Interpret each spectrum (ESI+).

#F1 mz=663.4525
423.364|13 (C30H47O+)
439.200|40
460.322|10
495.265|100 (C30H40O4P+ (loss of C12H24))
496.267|32
551.327|41 (C34H48O4P+ (loss of C8H16))
552.331|19
607.385|18
608.404|11
660.505|21
Likely Tris(2,4-di-tert-butylphenyl)phosphate, CC(C)(C)c1ccc(OP(=O)(Oc2ccc(C(C)(C)C)cc2C(C)(C)C)Oc2ccc(C(C)(C)C)cc2C(C)(C)C)c(C(C)(C)C)c1 (C42H63O4P, [M+H]+). Likely class: Organic phosphoric acids and derivatives. Eluted at 10.3 min.
Structure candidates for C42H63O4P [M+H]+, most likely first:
- Tris(2,4-di-tert-butylphenyl)phosphate, CC(C)(C)c1ccc(OP(=O)(Oc2ccc(C(C)(C)C)cc2C(C)(C)C)Oc2ccc(C(C)(C)C)cc2C(C)(C)C)c(C(C)(C)C)c1, p=79%
- something else, p=21%

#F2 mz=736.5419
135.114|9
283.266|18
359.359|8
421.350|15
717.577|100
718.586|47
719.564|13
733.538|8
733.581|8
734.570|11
No formula scored well. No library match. Eluted at 10.4 min.

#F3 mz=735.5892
107.089|7
176.114|7
247.172|7
421.348|8 (C30H45O+)
717.579|100 (C46H78NaO4+ (loss of H2O))
718.583|38
719.582|21
732.552|9
733.542|13
735.592|41 (C46H80NaO5+ (precursor))
Best ion formula, uncertain: C46H80NaO5+. Eluted at 10.4 min.

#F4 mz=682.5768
253.196|9 (C19H25+)
265.247|8
269.228|8
405.350|7 (C30H45+)
437.343|100 (C30H45O2+)
438.346|37
495.269|10
679.454|11
679.541|9
680.561|7
Best ion formula, uncertain: C44H76NO4+. Eluted at 10.4 min.

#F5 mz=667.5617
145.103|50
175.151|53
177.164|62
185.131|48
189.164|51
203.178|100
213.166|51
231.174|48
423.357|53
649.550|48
Best ion formula, uncertain: C44H75O4+. A better scan would help confirm this. Eluted at 10.4 min.

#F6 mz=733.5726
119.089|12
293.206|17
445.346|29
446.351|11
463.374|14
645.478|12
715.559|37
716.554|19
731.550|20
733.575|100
No formula scored well. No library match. Eluted at 10.7 min.

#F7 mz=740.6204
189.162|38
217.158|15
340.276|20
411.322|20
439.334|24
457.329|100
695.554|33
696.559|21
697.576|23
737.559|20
No formula scored well. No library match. Eluted at 10.7 min.

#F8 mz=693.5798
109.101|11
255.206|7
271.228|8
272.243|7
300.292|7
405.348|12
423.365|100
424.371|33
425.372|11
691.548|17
Best ion formula, uncertain: C46H77O4+. Another ion of the same compound would help confirm this. Eluted at 11.0 min.

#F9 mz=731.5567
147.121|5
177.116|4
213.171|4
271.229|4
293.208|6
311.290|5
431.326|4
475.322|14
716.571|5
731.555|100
No formula scored well. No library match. Eluted at 11.0 min.

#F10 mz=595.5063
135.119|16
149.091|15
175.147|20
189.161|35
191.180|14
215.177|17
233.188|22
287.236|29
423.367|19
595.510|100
No formula scored well. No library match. Eluted at 11.2 min.

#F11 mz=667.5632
135.117|14
173.131|8
175.147|100 (C13H19+)
176.151|16
187.151|9
299.235|8
421.347|60 (C30H45O+)
422.352|30 (C30H46O+•)
439.357|9 (C30H47O2+)
664.536|6
Best ion formula, uncertain: C44H75O4+. Eluted at 11.8 min.

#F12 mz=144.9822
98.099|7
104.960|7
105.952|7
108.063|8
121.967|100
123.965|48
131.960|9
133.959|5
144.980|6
Reads as inorganic or metal-containing ion. Eluted at 12.2 min.

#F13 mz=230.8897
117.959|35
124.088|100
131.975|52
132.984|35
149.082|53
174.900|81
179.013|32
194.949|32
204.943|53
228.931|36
Best ion formula, uncertain: C4HBrNaO5+. Eluted at 12.7 min.

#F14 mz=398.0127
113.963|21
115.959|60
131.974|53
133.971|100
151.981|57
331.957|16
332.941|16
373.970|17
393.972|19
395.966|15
Reads as inorganic or metal-containing ion. Eluted at 12.9 min.

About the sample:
Source: Atta texana
Instrument: maXis
This injection: method: C18 reversed phase LC, maXis Q-TOF, ESI positive; material: fungus garden; extract: dichloromethane-methanol (2:1); setting: fungus garden layer D
Project: 3D Atta texana fungus garden deconstruction - raw data
Tags: Atta texana, Fungus-growing Atta texana
